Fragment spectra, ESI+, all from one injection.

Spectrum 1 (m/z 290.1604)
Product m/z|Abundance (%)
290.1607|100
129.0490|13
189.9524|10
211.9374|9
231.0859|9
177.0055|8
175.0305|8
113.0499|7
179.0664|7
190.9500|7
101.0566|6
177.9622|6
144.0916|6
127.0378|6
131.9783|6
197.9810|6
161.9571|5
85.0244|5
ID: The ion is C13H24NO6+. This scan alone may not settle the call. Observed at 0.8 min.

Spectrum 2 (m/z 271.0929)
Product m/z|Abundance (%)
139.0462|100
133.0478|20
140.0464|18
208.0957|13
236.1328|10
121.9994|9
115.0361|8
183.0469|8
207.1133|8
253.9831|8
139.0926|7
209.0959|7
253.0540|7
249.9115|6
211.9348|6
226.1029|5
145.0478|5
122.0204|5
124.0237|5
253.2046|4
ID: C11H15N2O6+; most likely C11H14N2O6 as [M+H]+. No structure assigned. This scan alone may not settle the call. Confidence 0.80. Observed at 0.5 min.
Candidates for C11H14N2O6 [M+H]+, with the chance of each: 0.13 1 Beta-ribofuranosylpyridin-4-one 3-carboxamide, NC(=O)c1cn(C2OC(CO)C(O)C2O)ccc1=O; 0.05 NC(=O)c1cccn(C2OC(CO)C(O)C2O)c1=O; 0.82 other
Peak assignments: m/z 124.0237 C2H6NO5+ loss of C9H9NO; m/z 133.0478 C5H9O4+ loss of C6H6N2O2; m/z 145.0478 C6H9O4+ loss of C5H6N2O2

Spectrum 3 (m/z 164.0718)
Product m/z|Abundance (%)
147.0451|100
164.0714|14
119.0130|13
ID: Neutral losses: NH3 to 147.0451, C2H7N to 119.0130. Tentative formulas, best first: C9H10NO2+, score 0.88. If right, neutral C9H9NO2, [M+H]+. Observed at 0.5 min.

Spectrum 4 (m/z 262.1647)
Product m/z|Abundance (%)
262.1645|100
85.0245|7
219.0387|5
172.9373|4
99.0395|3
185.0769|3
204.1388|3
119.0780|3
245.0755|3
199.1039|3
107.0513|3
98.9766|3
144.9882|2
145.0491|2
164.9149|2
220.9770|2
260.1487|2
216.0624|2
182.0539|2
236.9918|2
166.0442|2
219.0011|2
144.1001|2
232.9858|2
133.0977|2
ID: Ion formula probably C12H24NO5+. This scan alone may not settle the call. Observed at 0.5 min.

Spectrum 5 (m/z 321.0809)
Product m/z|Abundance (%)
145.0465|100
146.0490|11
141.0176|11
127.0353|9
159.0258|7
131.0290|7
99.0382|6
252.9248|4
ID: C12H17O10+; most likely C12H16O10 as [M+H]+. No structure assigned. Some main peaks are unassigned, so the spectrum may be mixed. Observed at 0.5 min.

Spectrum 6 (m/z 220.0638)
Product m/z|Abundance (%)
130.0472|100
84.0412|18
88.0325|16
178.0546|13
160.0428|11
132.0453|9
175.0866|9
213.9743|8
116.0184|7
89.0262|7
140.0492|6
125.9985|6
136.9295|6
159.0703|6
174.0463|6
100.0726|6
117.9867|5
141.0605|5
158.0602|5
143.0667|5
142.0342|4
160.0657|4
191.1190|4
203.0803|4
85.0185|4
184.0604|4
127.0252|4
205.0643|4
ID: The ion is C8H14NO4S+. This scan alone may not settle the call. Some main peaks are unassigned, so the spectrum may be mixed. Observed at 0.5 min.

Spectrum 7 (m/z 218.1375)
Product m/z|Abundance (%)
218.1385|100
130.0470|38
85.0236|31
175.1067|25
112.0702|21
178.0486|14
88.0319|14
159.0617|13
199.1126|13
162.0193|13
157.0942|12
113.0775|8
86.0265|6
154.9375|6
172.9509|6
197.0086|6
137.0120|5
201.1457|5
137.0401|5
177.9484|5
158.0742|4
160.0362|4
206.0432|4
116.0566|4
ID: The ion is C10H20NO4+. This scan alone may not settle the call. Some main peaks are unassigned, so the spectrum may be mixed. Observed at 0.5 min.

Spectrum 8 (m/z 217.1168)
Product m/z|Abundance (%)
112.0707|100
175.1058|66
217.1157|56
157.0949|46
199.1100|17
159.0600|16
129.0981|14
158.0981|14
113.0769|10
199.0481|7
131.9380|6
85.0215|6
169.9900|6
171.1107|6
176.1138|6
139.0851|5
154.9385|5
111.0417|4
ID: [M+H]+ of C9H16N2O4, probably 2,5-Bis(acetylamino)pentanoic acid, CC(=O)NCCCC(NC(C)=O)C(=O)O. Observed at 0.5 min.

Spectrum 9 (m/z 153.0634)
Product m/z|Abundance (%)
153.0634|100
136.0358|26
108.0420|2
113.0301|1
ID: Ion formula probably C5H10N2NaO2+. This scan alone may not settle the call. Confidence 0.79. Observed at 0.4 min.
Peak assignments: m/z 108.0420 C4H7NNaO+ loss of CH3NO; m/z 113.0301 C2H6N2NaO2+ loss of C3H4; m/z 136.0358 C5H7NNaO2+ loss of NH3; m/z 153.0634 precursor

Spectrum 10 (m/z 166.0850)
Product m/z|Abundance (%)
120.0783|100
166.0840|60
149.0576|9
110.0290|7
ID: Ion formula probably C9H12NO2+. This scan alone may not settle the call. Observed at 0.6 min.

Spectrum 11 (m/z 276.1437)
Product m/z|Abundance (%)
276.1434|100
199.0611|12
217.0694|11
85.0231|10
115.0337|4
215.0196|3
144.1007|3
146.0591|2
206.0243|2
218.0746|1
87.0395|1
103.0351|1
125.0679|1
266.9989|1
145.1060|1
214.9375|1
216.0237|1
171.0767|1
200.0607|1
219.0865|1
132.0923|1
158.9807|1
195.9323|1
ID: Tentatively the lipid CAR 5:1;O2 (C12H21NO6, [M+H]+). Confidence 0.64. Observed at 0.4 min.
Peak assignments: m/z 144.1007 C7H14NO2+ loss of C5H8O4; m/z 146.0591 C9H8NO+ loss of C3H14O5; m/z 199.0611 C9H11O5+ loss of C3H11NO; m/z 217.0694 C9H13O6+ loss of C3H9N; m/z 219.0865 C9H15O6+ loss of C3H7N; m/z 276.1434 precursor

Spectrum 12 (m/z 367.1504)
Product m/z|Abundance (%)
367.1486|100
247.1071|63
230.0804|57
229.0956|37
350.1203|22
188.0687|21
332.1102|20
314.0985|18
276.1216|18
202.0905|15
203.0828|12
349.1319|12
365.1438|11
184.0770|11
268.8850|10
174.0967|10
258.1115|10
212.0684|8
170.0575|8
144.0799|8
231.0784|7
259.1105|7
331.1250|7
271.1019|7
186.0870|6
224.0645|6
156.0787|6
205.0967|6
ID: [M+H]+ of C17H22N2O7; a weak lead is Tryptophan 2-C-mannoside, NC(Cc1c(C2OC(CO)C(O)C(O)C2O)[nH]c2ccccc12)C(=O)O or something close to it. Confidence 0.65. Observed at 0.6 min.
Candidates for C17H22N2O7 [M+H]+, with the chance of each: 0.39 Tryptophan 2-C-mannoside, NC(Cc1c(C2OC(CO)C(O)C(O)C2O)[nH]c2ccccc12)C(=O)O; 0.09 O=C(O)C1Cc2c([nH]c3ccccc23)C(C(O)C(O)C(O)C(O)CO)N1; 0.52 other
Peak assignments: m/z 144.0799 C10H10N+; m/z 156.0787 C11H10N+; m/z 188.0687 C11H10NO2+ loss of C6H13NO5; m/z 205.0967 C11H13N2O2+ loss of C6H10O5; m/z 229.0956 C13H13N2O2+ loss of C4H10O5; m/z 230.0804 C13H12NO3+ loss of C4H11NO4; m/z 247.1071 C13H15N2O3+ loss of C4H8O4; m/z 258.1115 C15H16NO3+ loss of C2H7NO4; m/z 276.1216 C15H18NO4+ loss of C2H5NO3; m/z 314.0985 C17H16NO5+ loss of 2 H2O + NH3; m/z 331.1250 C17H19N2O5+ loss of 2 H2O; m/z 332.1102 C17H18NO6+ loss of H2O + NH3; m/z 350.1203 C17H20NO7+ loss of NH3

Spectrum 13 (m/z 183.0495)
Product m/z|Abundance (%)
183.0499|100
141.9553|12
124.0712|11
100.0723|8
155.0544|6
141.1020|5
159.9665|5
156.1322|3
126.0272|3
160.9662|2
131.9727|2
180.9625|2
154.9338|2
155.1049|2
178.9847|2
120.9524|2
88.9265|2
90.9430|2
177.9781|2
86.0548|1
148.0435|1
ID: Ion formula probably C6H7N4O3+. This scan alone may not settle the call. Observed at 0.6 min.

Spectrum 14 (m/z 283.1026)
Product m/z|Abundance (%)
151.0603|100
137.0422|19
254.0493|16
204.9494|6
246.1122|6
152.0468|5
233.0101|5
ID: The ion is C11H15N4O5+. This scan alone may not settle the call. Confidence 0.92. Observed at 0.7 min.
Peak assignments: m/z 151.0603 C6H7N4O+ loss of C5H8O4

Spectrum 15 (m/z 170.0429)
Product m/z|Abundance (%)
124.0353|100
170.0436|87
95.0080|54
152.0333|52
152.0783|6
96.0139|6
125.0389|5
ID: Ion formula probably C7H8NO4+. This scan alone may not settle the call. Observed at 0.8 min.

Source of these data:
Organism: Homo sapiens
Mass spectrometer: maXis
Clinical group: healthy
Material: urine
Project: DrugMetabolism
